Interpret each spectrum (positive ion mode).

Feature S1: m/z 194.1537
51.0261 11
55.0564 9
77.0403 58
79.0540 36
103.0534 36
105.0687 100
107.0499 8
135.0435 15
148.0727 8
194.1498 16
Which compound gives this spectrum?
Fragments with one fitting formula: 107.0499 C7H7O+, 79.0540 C6H7+. Retention 6.0 min.

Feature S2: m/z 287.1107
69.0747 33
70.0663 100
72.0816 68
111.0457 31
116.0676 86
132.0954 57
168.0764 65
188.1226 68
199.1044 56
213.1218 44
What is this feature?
Fragments with one fitting formula: 72.0816 C4H10N+, 70.0663 C4H8N+. Often a marker: 70.0663 (proline immonium); isomers are possible. Retention 6.0 min.

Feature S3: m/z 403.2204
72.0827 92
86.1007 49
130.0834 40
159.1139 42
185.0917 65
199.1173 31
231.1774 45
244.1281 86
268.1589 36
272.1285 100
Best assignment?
No confident match or formula. Retention 6.0 min.

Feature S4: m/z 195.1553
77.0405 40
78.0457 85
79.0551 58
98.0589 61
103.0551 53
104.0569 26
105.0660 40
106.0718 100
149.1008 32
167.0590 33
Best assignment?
Unknown. Retention 6.0 min.

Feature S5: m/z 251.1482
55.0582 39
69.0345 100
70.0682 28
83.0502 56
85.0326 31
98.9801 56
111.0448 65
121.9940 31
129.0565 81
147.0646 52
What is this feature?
Ion formula probably C11H23O6+. This scan alone may not settle the call. Much of the strong signal is not assigned to this ion. Retention 6.0 min.

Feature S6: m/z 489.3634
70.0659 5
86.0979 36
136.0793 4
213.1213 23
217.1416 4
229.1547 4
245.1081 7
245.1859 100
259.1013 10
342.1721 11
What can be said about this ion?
Ion formula probably C24H49N4O6+. This ion alone may not settle the call. Estimated probability 0.53. Retention 6.0 min.
Peaks:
  m/z 245.1859 C12H25N2O3+
  m/z 70.0659 C4H8N+

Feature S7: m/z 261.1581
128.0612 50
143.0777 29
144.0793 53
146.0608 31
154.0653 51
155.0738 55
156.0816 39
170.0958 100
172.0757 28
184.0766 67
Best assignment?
Ranked ion formulas (unconfirmed): C15H21N2O2+, score 0.18. Neutral losses: C3H9NO2 to 170.0958. Retention 6.1 min.

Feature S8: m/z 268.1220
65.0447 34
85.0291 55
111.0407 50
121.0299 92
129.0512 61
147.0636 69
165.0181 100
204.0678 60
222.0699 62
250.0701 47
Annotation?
Unassigned. Retention 6.1 min.

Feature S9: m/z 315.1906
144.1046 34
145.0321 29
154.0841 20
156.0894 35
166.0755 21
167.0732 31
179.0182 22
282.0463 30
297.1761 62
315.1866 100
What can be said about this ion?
No confident match or formula. Retention 6.1 min.

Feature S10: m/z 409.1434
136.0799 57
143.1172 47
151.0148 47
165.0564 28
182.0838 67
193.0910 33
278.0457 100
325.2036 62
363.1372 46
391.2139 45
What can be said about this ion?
Neutral losses: CH2O2 to 363.1372. Retention 6.1 min.

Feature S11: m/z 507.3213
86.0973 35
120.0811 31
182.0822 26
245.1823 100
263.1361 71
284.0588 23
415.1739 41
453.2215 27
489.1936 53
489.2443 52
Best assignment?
Fragments with one fitting formula: 120.0811 C8H10N+, 86.0973 C5H12N+. Often a marker: 120.0811 (phenylalanine immonium), 86.0973 (leucine or isoleucine immonium); isomers are possible. Retention 6.1 min.

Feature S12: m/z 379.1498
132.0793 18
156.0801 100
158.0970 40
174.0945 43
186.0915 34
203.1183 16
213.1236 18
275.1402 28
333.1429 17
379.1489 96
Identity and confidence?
Ion formula probably C18H23N2O7+. Estimated probability 0.58. Retention 6.1 min.
Peaks:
  m/z 379.1489 C18H23N2O7+ (precursor)
  m/z 333.1429 C17H21N2O5+ (loss of CH2O2)
  m/z 275.1402 C15H19N2O3+
  m/z 213.1236 C10H17N2O3+
  m/z 203.1183 C12H15N2O+
  m/z 186.0915 C12H12NO+
  m/z 158.0970 C11H12N+
  m/z 156.0801 C11H10N+

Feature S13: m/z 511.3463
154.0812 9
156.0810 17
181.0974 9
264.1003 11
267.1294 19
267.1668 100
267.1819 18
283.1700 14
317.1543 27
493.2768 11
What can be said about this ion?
Ion formula probably C24H48N4NaO6+. This ion alone may not settle the call. Estimated probability 0.56. Retention 6.1 min.
Peaks:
  m/z 267.1294 C8H19N4O6+
  m/z 156.0810 C11H10N+
  m/z 154.0812 C3H12N3O4+

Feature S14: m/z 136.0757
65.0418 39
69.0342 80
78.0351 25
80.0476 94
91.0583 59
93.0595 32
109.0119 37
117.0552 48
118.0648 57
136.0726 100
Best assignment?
Neutral losses: H2O to 118.0648. Fragments with one fitting formula: 118.0648 C8H8N+, 69.0342 C4H5O+. Retention 6.1 min.

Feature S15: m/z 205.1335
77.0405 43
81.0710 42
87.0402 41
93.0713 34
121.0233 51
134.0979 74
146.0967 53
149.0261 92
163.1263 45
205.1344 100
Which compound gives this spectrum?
Ion formula probably C12H17N2O+. Much of the strong signal is not assigned to this ion. Retention 6.1 min.

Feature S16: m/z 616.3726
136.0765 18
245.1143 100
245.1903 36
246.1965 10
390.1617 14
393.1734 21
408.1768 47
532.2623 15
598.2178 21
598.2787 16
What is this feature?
Ion formula probably C28H51N6O9+. What was isolated is the M+1 isotope of that ion. Estimated probability 0.55. Retention 6.1 min.

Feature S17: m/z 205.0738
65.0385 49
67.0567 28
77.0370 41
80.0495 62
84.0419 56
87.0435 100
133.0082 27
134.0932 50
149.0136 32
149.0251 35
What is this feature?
Ion formula probably C12H10N2Na+. This ion alone may not settle the call. Much of the strong signal is not assigned to this ion. Retention 6.1 min.

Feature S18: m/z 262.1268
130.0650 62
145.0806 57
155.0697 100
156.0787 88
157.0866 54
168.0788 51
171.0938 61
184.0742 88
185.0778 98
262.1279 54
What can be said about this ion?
Fragments with one fitting formula: 130.0650 C9H8N+. Often a marker: 130.0650 (indole methylene); isomers are possible. Retention 6.1 min.

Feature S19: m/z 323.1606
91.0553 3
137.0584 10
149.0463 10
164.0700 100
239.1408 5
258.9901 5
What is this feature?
C16H23N2O5+; most likely C16H22N2O5 as [M+H]+. No structure assigned. Class: Carboxylic acids and derivatives. Estimated probability 0.90. Retention 6.1 min.
Peaks:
  m/z 239.1408 C12H19N2O3+ (loss of C4H4O2)
  m/z 164.0700 C9H10NO2+
  m/z 149.0463 C8H7NO2+•

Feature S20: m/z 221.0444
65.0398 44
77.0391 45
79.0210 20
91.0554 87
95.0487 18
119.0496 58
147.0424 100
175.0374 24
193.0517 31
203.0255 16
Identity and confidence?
Fragments with one fitting formula: 91.0554 C7H7+, 77.0391 C6H5+, 65.0398 C5H5+. Often a marker: 91.0554 (benzyl or tropylium); isomers are possible. Retention 6.1 min.

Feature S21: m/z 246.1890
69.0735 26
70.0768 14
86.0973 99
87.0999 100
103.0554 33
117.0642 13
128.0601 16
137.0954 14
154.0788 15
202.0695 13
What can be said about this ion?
Ion formula probably C12H25N2O3+. What was isolated is the M+1 isotope of that ion. Retention 6.1 min.

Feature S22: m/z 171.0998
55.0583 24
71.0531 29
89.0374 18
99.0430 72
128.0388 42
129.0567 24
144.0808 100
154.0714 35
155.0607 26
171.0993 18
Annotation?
No confident match or formula. Retention 6.2 min.

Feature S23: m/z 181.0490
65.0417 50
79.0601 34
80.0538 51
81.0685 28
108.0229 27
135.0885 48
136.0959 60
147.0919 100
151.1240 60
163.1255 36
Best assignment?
Unknown. Retention 6.2 min.

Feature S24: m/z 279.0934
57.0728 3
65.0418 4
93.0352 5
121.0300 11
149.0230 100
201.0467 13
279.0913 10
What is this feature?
The ion is C18H16OP+. Much of the strong signal is not assigned to this ion. Retention 6.2 min.

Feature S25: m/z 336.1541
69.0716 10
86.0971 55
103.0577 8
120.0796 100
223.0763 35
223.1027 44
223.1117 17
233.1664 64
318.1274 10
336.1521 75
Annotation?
The ion is C14H23N3NaO5+. This ion alone may not settle the call. Retention 6.2 min.

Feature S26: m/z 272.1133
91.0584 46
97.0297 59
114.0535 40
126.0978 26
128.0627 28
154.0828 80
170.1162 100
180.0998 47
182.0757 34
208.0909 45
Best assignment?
The ion is C12H18NO6+. This ion alone may not settle the call. Retention 6.2 min.

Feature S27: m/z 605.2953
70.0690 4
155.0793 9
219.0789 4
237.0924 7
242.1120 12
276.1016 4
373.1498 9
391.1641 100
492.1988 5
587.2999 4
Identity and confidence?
C25H45N6O9S+; most likely C25H44N6O9S as [M+H]+. No structure assigned. Estimated probability 0.78. Retention 6.2 min.
Peaks:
  m/z 492.1988 C20H34N3O9S+
  m/z 391.1641 C15H27N4O6S+

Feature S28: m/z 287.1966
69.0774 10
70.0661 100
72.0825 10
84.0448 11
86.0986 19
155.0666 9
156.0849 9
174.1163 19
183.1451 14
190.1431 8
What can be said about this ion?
C14H27N2O4+; most likely C14H26N2O4 as [M+H]+. No structure assigned. Class: Carboxylic acids and derivatives. Estimated probability 0.78. Retention 6.2 min.
Peaks:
  m/z 190.1431 C9H20NO3+ (loss of C5H7NO)
  m/z 174.1163 C11H14N2+•
  m/z 84.0448 C4H6NO+
  m/z 70.0661 C4H8N+

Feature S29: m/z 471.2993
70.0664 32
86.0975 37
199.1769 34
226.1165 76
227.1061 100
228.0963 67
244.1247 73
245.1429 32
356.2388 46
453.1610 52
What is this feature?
C22H40N5O6+; most likely C22H39N5O6 as [M+H]+. No structure assigned. What was isolated is the M+1 isotope of that ion. Estimated probability 0.79. Retention 6.2 min.

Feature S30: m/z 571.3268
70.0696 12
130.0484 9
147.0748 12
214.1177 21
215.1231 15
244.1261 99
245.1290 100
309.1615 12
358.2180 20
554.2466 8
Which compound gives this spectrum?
Unknown. Retention 6.2 min.

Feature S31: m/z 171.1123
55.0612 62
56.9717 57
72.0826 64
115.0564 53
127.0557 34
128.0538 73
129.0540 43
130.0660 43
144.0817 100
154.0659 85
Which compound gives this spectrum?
Ion formula probably C8H15N2O2+. Possibly formed in the source. Much of the strong signal is not assigned to this ion. Retention 6.3 min.

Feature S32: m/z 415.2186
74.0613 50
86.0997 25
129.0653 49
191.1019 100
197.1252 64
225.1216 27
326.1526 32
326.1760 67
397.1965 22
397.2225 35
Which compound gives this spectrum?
Ion formula probably C18H31N4O7+. Estimated probability 0.64. Retention 6.3 min.
Peaks:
  m/z 326.1760 C18H22N4O2+•
  m/z 197.1252 C5H17N4O4+
  m/z 191.1019 C7H15N2O4+
  m/z 129.0653 C5H9N2O2+

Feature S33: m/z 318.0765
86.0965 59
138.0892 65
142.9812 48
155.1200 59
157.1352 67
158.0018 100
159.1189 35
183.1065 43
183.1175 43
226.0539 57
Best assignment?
Fragments with one fitting formula: 86.0965 C5H12N+. Often a marker: 86.0965 (leucine or isoleucine immonium); isomers are possible. Retention 6.3 min.

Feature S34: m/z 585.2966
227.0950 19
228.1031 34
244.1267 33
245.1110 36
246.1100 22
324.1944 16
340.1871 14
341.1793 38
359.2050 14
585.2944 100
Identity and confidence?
C26H42N5O10+; most likely C26H41N5O10 as [M+H]+. No structure assigned. Class: Polypeptides. What was isolated is the M+1 isotope of that ion. Estimated probability 0.87. Retention 6.3 min.

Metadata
Source given for the study: vinegar
Mass spectrometer: Agilent 5977B,  TripleTOF5600
This injection: material: commercial vinegar
Project: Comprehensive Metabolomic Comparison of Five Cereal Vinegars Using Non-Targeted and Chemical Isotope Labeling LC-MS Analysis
